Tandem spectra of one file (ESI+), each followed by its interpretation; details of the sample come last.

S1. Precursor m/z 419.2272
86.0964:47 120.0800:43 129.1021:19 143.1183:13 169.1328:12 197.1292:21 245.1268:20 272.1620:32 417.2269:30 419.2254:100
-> Fragments with one fitting formula: 143.1183 C7H15N2O+, 129.1021 C6H13N2O+, 120.0800 C8H10N+, 86.0964 C5H12N+. Possible markers: 120.0800 (phenylalanine immonium), 86.0964 (leucine or isoleucine immonium). Formula: undetermined. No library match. Observed at 147 s.

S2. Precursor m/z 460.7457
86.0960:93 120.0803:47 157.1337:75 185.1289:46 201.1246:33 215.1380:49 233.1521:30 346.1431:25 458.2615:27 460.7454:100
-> Fragments with one fitting formula: 157.1337 C8H17N2O+, 120.0803 C8H10N+, 86.0960 C5H12N+. Possible markers: 120.0803 (phenylalanine immonium), 86.0960 (leucine or isoleucine immonium). Formula: undetermined. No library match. Observed at 143 s.

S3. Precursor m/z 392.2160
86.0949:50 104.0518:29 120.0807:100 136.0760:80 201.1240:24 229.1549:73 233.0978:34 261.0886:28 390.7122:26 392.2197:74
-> Ion C20H30N3O5+, likely [M+H]+ of C20H29N3O5; structure open. A better scan would help confirm this. Observed at 148 s.
Ranked candidates for C20H29N3O5 [M+H]+: Tyr-Pro-Ile, CCC(C)C(NC(=O)C1CCCN1C(=O)C(N)Cc1ccc(O)cc1)C(=O)O: 6%; Tyr-Pro-Leu, CC(C)CC(NC(=O)C1CCCN1C(=O)C(N)Cc1ccc(O)cc1)C(=O)O: 5%; none of these: 89%
Peaks: m/z 120.0807 C8H10N+; m/z 136.0760 C8H10NO+; m/z 201.1240 C9H17N2O3+; m/z 229.1549 C11H21N2O3+; m/z 392.2197 C20H30N3O5+ precursor

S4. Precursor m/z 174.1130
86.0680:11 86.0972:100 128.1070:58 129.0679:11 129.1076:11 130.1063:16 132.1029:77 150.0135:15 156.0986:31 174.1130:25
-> Ion formula C8H16NO3+; adduct and structure open. A better scan would help confirm this. Observed at 147 s.

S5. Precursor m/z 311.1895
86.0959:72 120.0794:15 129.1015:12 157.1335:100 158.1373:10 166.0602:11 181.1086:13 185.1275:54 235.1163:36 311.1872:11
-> Fragments with one fitting formula: 157.1335 C8H17N2O+, 86.0959 C5H12N+. Possible markers: 86.0959 (leucine or isoleucine immonium). Formula: undetermined. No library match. Observed at 145 s.

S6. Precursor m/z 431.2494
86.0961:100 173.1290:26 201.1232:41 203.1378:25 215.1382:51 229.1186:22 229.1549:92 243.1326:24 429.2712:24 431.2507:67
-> Best ion formula, uncertain: C19H35N4O7+. Observed at 148 s.
Peaks: m/z 86.0961 C5H12N+; m/z 173.1290 C8H17N2O2+; m/z 201.1232 C9H17N2O3+; m/z 215.1382 C10H19N2O3+; m/z 229.1186 C10H17N2O4+; m/z 229.1549 C11H21N2O3+; m/z 431.2507 C19H35N4O7+ precursor

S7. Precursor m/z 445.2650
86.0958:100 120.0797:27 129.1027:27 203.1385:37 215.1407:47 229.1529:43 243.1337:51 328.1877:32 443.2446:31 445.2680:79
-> Fragments with one fitting formula: 129.1027 C6H13N2O+, 86.0958 C5H12N+. Possible markers: 86.0958 (leucine or isoleucine immonium). Formula: undetermined. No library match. Observed at 148 s.

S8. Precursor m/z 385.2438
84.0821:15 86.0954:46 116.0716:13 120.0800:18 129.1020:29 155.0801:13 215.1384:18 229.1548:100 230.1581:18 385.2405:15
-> Ion C18H33N4O5+, likely [M+H]+ of C18H32N4O5; structure open. Observed at 149 s.
Peaks: m/z 86.0954 C5H12N+; m/z 120.0800 C8H10N+; m/z 129.1020 C6H13N2O+; m/z 215.1384 C10H19N2O3+; m/z 229.1548 C11H21N2O3+; m/z 385.2405 C18H33N4O5+ precursor

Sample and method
Organism: Mus musculus
MS platform: maXis
Preparation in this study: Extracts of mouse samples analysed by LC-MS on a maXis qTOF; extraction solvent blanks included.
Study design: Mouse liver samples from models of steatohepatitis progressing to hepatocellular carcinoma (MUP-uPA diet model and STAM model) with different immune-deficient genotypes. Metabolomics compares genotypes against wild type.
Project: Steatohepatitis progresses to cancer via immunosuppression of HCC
